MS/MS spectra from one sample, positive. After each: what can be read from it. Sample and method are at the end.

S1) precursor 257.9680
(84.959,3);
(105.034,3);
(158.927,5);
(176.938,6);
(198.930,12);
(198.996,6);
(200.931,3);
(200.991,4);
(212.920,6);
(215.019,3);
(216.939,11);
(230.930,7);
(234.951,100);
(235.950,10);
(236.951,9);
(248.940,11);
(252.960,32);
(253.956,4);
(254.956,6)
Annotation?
Likely inorganic or metal-containing ion. RT = 0.0 min

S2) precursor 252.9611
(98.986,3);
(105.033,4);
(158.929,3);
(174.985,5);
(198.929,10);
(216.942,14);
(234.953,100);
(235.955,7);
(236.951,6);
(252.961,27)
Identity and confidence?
Likely inorganic or metal-containing ion. RT = 0.1 min

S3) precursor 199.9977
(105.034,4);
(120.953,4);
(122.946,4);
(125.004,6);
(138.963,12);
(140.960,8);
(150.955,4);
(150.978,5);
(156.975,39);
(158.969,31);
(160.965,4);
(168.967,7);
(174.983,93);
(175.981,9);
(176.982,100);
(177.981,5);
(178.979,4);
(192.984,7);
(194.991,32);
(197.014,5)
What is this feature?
Likely inorganic or metal-containing ion. RT = 0.2 min

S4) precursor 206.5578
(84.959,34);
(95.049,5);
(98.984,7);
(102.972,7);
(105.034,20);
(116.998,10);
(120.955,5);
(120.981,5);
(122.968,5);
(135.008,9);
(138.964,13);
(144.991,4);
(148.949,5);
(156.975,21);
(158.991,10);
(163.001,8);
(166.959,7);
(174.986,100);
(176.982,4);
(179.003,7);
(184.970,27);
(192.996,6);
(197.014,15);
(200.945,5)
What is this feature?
Likely inorganic or metal-containing ion. RT = 0.2 min

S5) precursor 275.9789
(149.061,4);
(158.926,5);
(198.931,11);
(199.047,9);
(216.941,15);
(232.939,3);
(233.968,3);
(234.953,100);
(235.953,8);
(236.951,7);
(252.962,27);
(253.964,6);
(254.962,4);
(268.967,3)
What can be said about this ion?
Likely inorganic or metal-containing ion. RT = 0.2 min

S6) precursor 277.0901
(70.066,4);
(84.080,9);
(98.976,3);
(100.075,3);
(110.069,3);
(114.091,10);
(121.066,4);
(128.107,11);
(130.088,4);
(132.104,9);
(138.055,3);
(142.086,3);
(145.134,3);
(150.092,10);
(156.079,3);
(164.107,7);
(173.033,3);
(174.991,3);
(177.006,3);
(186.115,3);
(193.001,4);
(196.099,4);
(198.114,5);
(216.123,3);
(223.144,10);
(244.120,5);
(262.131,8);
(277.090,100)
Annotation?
Small ions: 132.104 C6H14NO2+, 84.080 C5H10N+, 70.066 C4H8N+. Formula: undetermined. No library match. RT = 0.3 min

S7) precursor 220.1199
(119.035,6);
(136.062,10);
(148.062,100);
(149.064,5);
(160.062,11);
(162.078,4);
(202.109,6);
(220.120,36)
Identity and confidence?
[M+H]+ of C10H13N5O; best candidate, uncertain: Zeatin, CC(=CCNc1nc[nH]c2ncnc1-2)CO. Class: Imidazopyrimidines. RT = 0.3 min.
Possible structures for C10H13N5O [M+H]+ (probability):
- Zeatin, CC(=CCNc1nc[nH]c2ncnc1-2)CO 0.58
- 3-ethyl-1-(7H-purin-6-yl)azetidin-3-ol, CCC1(O)CN(c2ncnc3nc[nH]c23)C1 0.09
- something else 0.33
Peaks:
- 119.035 C5H3N4+
- 136.062 C5H6N5+
- 148.062 C6H6N5+
- 160.062 C7H6N5+
- 162.078 C7H8N5+
- 202.109 C10H12N5+
- 220.120 C10H14N5O+ precursor

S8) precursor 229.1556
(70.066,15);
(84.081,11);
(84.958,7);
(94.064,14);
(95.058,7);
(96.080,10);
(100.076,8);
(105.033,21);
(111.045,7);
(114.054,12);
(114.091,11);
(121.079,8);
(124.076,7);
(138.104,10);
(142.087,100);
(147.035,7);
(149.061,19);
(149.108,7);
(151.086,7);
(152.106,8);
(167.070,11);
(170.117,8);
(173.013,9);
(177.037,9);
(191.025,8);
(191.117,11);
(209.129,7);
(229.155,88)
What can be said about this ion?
The ion is C11H21N2O3+. This scan alone may not settle the call. RT = 0.4 min.
Possible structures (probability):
- Tmap, CC(C(=O)N1CCCC1C(=O)[O-])[N+](C)(C)C as [M]+ 0.30
- C[N+](C)(C)CCC(=O)N1CCCC1C(=O)O as [M]+ (in silico) 0.03
- something else 0.67
Peaks:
- 70.066 C4H8N+
- 84.081 C5H10N+
- 94.064 C6H8N+
- 96.080 C6H10N+
- 100.076 C5H10NO+
- 105.033 C7H5O+
- 111.045 C6H7O2+
- 114.054 C5H8NO2+
- 114.091 C6H12NO+
- 124.076 C7H10NO+
- 142.087 C7H12NO2+
- 149.108 C9H13N2+
- 151.086 C8H11N2O+
- 152.106 C9H14NO+
- 170.117 C9H16NO2+
- 229.155 C11H21N2O3+ precursor

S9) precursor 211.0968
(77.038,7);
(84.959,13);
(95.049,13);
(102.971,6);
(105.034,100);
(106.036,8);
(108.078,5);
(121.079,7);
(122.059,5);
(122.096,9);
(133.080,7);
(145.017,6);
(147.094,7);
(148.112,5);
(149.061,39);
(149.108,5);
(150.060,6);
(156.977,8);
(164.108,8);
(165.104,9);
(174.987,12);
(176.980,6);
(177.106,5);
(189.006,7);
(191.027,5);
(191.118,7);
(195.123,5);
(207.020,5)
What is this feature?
C11H15O4+; most likely C11H14O4 as [M+H]+. No structure assigned. Class: Benzene and substituted derivatives. RT = 0.5 min.
Possible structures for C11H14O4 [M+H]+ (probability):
- 2-(2-Hydroxyethoxy)ethyl benzoate, O=C(OCCOCCO)c1ccccc1 0.23
- 2,2-dimethoxyethyl benzoate, COC(COC(=O)c1ccccc1)OC 0.04
- 2-(1-hydroxyethoxy)ethyl benzoate, CC(O)OCCOC(=O)c1ccccc1 0.03
- something else 0.70
Peaks:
- 77.038 C6H5+
- 95.049 C6H7O+
- 105.034 C7H5O+
- 149.061 C9H9O2+

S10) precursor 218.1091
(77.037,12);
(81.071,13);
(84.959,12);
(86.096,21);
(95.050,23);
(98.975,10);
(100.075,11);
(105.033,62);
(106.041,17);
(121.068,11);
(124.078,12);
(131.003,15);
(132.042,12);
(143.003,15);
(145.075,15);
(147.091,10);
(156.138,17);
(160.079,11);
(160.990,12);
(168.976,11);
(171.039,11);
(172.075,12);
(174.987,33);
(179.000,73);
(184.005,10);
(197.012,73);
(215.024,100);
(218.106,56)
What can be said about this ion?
Small ions: 81.071 C6H9+. Formula: undetermined. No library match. RT = 0.6 min

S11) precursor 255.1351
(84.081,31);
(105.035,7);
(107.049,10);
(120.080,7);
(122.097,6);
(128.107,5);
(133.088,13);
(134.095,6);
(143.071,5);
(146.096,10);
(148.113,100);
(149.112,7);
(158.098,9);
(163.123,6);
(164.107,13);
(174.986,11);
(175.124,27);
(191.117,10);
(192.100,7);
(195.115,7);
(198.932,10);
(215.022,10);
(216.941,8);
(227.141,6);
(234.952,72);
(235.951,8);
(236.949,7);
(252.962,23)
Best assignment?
Ion formula probably C12H19N2O4+. This scan alone may not settle the call. RT = 0.6 min.
Peaks:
- 84.081 C5H10N+
- 105.035 C7H5O+
- 107.049 C7H7O+
- 120.080 C8H10N+
- 122.097 C8H12N+
- 128.107 C7H14NO+
- 133.088 C6H13O3+
- 134.095 C9H12N+
- 143.071 C7H11O3+
- 146.096 C10H12N+
- 148.113 C10H14N+
- 158.098 C11H12N+
- 163.123 C10H15N2+
- 164.107 C10H14NO+
- 175.124 C11H15N2+
- 191.117 C11H15N2O+
- 195.115 C10H15N2O2+
- 227.141 C11H19N2O3+

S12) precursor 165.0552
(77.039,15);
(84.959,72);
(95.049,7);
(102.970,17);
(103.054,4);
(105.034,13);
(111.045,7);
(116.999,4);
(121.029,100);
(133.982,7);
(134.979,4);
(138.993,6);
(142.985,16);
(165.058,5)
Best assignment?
Ion formula probably C9H9O3+. RT = 0.7 min.
Peaks:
- 77.039 C6H5+
- 95.049 C6H7O+
- 103.054 C8H7+
- 105.034 C7H5O+
- 111.045 C6H7O2+
- 121.029 C7H5O2+

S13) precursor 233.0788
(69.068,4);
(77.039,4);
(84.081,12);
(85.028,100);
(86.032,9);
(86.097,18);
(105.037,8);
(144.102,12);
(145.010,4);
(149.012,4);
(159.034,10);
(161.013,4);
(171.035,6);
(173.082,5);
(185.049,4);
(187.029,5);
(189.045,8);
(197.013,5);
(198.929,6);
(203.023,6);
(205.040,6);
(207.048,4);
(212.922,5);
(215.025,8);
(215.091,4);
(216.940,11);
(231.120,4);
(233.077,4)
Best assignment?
Small ions: 86.097 C5H12N+, 84.081 C5H10N+. Formula: undetermined. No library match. RT = 0.7 min

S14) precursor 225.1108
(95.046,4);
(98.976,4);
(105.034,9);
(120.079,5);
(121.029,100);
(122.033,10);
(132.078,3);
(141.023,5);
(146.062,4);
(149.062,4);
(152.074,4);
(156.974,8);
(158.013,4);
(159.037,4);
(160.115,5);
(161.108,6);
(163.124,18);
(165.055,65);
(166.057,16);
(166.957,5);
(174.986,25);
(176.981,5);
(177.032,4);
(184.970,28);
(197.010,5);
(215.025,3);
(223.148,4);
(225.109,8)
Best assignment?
Candidate ion formulas, none certain: C12H17O4+ (34% of fragment height). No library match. RT = 0.8 min

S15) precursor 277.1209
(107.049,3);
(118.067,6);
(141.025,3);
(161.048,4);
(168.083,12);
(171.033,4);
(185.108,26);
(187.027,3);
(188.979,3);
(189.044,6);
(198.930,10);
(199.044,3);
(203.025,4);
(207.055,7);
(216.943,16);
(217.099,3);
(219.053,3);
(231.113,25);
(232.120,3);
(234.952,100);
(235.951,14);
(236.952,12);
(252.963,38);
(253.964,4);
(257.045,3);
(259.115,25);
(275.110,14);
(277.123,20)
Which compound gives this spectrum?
Likely metal adduct ion. RT = 0.8 min

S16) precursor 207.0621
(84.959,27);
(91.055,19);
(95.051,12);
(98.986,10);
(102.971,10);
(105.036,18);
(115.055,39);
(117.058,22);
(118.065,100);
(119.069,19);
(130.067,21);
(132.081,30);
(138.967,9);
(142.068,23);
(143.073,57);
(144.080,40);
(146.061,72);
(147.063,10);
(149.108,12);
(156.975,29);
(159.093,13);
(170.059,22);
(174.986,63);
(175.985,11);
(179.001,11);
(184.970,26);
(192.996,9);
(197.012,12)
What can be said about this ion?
Likely calcium adduct ion: CaC6H17NO2S+. RT = 0.9 min

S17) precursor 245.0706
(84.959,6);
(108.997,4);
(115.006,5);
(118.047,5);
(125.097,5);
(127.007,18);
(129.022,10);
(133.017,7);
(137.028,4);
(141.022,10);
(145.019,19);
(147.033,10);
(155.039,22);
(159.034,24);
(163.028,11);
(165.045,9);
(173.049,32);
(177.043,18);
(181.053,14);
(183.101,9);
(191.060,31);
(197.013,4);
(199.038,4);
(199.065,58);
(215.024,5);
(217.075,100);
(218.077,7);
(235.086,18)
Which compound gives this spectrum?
Precursor loses CO to 217.075, CH2O2 to 199.065, CH2O2 + H2O to 181.053. Candidate ion formulas, none certain: C8H13N4O3S+ (89% of fragment height); C13H10FN2O2+ (86% of fragment height). Top candidate: [M+H]+ of C8H12N4O3S. Assuming C8H13N4O3S+: peaks explained: 217.075 C7H13N4O2S+, 215.024 C6H7N4O3S+, 199.065 C7H11N4OS+, 191.060 C5H11N4O2S+, 181.053 C7H9N4S+, 177.043 C4H9N4O2S+, 173.049 C5H9N4OS+, 159.034 C4H7N4OS+, 155.039 C5H7N4S+, 141.022 C4H5N4S+. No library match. RT = 0.9 min

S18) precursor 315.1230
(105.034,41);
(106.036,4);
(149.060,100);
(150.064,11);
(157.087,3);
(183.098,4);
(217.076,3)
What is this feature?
[M+H]+ of C18H18O5; best candidate, uncertain: Diethylene glycol dibenzoate, O=C(OCCOCCOC(=O)c1ccccc1)c1ccccc1. This scan alone may not settle the call. RT = 1.0 min.
Possible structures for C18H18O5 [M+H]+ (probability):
- Diethylene glycol dibenzoate, O=C(OCCOCCOC(=O)c1ccccc1)c1ccccc1 0.66
- something else 0.34
Peaks:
- 105.034 C7H5O+
- 149.060 C9H9O2+

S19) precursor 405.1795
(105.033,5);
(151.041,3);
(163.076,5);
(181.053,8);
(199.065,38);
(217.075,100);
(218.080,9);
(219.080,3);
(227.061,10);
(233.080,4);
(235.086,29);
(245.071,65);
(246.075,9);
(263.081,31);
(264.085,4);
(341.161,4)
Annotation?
Candidate ion formulas, none certain: C24H25N2O4+ (90% of fragment height). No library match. RT = 1.0 min

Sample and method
Source: Homo sapiens
Instrument: impact
Material: Urine
Method: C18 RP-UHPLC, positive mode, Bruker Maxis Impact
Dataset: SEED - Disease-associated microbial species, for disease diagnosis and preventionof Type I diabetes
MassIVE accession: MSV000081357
